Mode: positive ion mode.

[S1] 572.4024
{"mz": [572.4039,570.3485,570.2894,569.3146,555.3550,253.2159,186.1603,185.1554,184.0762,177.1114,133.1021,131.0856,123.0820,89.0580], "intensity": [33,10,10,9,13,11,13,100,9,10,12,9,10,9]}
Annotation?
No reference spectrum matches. Formula: undetermined. By mass alone: 131.0856 C10H11+. It comes off at 5.3 min.

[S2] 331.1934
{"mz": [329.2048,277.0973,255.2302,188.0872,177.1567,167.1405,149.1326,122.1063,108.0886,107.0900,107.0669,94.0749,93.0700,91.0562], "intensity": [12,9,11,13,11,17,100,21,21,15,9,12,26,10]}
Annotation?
Best ion formula, uncertain: C17H31O4S+. Confidence 0.57. It comes off at 5.3 min.
Fragment ions: m/z 93.0700 C7H9+ | m/z 149.1326 C11H17+ | m/z 255.2302 C16H31O2+ loss of CO2S

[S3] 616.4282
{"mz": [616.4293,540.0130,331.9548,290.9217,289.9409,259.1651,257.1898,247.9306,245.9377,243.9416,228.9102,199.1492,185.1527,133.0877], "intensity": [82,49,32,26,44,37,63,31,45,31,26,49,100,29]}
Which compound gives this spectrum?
Best ion formula, uncertain: C29H62NO12+. This scan alone may not settle the call. Some main peaks are unassigned, so the spectrum may be mixed. It comes off at 5.3 min.

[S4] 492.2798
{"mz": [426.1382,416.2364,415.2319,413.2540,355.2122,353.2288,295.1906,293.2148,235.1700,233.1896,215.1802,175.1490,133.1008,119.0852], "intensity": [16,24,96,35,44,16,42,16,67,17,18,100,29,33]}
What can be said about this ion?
C23H42NO10+; most likely C23H38O10 as [M+NH4]+. No structure assigned. Confidence 0.92. It comes off at 5.3 min.
Fragment ions: m/z 119.0852 C9H11+ | m/z 215.1802 C16H23+ | m/z 233.1896 C16H25O+ | m/z 235.1700 C15H23O2+ | m/z 293.2148 C21H27N+• | m/z 295.1906 C17H27O4+ | m/z 355.2122 C19H31O6+ | m/z 413.2540 C22H37O7+ loss of CH5NO3 | m/z 415.2319 C21H35O8+ loss of C2H7NO2

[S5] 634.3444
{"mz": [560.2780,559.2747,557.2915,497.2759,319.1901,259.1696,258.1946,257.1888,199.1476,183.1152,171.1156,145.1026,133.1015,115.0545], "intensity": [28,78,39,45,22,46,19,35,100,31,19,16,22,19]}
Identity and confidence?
Best ion formula, uncertain: C30H52NO13+. This ion alone may not settle the call. Confidence 0.68. It comes off at 5.3 min.
Fragment ions: m/z 115.0545 C9H7+ | m/z 171.1156 C13H15+ | m/z 199.1476 C15H19+ | m/z 257.1888 C18H25O+ | m/z 259.1696 C17H23O2+ | m/z 319.1901 C19H27O4+ | m/z 557.2915 C28H45O11+ loss of C2H7NO2 | m/z 559.2747 C27H43O12+ loss of C3H9NO

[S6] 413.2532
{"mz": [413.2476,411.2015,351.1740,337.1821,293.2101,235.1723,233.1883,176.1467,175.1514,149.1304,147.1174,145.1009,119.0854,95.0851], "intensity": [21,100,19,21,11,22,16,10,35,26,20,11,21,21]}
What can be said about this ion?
Best ion formula, uncertain: C22H37O7+. This scan alone may not settle the call. Some main peaks are unassigned, so the spectrum may be mixed. It comes off at 5.3 min.

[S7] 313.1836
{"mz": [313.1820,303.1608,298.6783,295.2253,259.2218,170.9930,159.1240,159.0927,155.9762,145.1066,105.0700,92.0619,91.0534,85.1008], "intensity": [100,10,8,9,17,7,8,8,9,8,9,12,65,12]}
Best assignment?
C17H29O3S+; most likely C17H28O3S as [M+H]+. No structure assigned. This scan alone may not settle the call. Confidence 0.74. It comes off at 5.3 min.
Fragment ions: m/z 85.1008 C6H13+ | m/z 91.0534 C7H7+ | m/z 92.0619 C7H8+• | m/z 105.0700 C8H9+ | m/z 313.1820 C17H29O3S+ (precursor)

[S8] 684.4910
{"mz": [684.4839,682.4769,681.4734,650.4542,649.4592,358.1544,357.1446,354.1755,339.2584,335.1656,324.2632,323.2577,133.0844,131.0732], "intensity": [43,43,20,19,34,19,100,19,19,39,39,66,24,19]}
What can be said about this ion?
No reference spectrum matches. Formula candidates: C40H66N3O6+, score 0.13. It comes off at 5.3 min.

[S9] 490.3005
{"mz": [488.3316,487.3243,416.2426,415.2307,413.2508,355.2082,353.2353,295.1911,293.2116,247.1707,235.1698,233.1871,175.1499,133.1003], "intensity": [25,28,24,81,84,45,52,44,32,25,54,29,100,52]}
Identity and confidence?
The ion is C24H44NO9+. Confidence 0.92. It comes off at 5.3 min.
Fragment ions: m/z 235.1698 C15H23O2+ | m/z 293.2116 C18H29O3+ | m/z 295.1911 C17H27O4+ | m/z 353.2353 C23H31NO2+• | m/z 413.2508 C22H37O7+ loss of C2H7NO2 | m/z 415.2307 C21H35O8+ loss of C3H9NO

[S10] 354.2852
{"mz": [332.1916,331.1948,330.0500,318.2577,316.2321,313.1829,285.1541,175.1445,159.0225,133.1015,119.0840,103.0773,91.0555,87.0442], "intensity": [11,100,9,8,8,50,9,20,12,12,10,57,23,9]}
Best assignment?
Best ion formula, uncertain: C17H40NO6+. This scan alone may not settle the call. Some main peaks are unassigned, so the spectrum may be mixed. It comes off at 5.4 min.

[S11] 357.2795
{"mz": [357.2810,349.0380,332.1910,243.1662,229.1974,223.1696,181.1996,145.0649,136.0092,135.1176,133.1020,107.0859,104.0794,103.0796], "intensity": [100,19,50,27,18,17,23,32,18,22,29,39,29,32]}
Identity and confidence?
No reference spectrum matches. Formula: undetermined. By mass alone: 107.0859 C8H11+. It comes off at 5.4 min.

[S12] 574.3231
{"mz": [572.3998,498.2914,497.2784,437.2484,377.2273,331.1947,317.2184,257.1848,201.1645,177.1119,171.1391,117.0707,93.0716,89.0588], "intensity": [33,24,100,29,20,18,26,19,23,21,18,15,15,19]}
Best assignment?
Best ion formula, uncertain: C28H48NO11+. This scan alone may not settle the call. It comes off at 5.4 min.

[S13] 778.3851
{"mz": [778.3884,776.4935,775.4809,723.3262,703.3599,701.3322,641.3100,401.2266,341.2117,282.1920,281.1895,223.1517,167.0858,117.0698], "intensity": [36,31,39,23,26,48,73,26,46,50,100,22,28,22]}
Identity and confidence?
Best ion formula, uncertain: C36H60NO17+. Confidence 0.57. It comes off at 5.4 min.
Fragment ions: m/z 117.0698 C9H9+ | m/z 167.0858 C13H11+ | m/z 281.1895 C20H25O+ | m/z 282.1920 C12H28NO6+ | m/z 341.2117 C22H29O3+ | m/z 401.2266 C31H29+ | m/z 701.3322 C34H53O15+ loss of C2H7NO2 | m/z 723.3262 C32H53NO17+• | m/z 778.3884 C36H60NO17+ (precursor)

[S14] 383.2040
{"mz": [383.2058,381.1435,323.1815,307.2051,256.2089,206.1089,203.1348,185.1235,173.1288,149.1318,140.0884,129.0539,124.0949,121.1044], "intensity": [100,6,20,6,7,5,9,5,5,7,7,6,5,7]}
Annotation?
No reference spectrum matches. Formula: undetermined. Mass differences fit C2H4O2 to 323.1815. By mass alone: 149.1318 C11H17+. It comes off at 5.4 min.

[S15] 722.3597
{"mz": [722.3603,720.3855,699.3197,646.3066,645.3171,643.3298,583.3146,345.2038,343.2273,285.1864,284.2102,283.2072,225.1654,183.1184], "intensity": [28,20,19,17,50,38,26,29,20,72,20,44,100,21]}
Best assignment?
Best ion formula, uncertain: C33H56NO16+. This scan alone may not settle the call. It comes off at 5.4 min.

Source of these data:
Organism or sample type: Homo sapiens
MS platform: maXis
Study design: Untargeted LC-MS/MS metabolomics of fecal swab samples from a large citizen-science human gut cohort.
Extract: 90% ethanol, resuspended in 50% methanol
Material: feces
Study: AmericanGut3K dataset
Keywords: Fecal
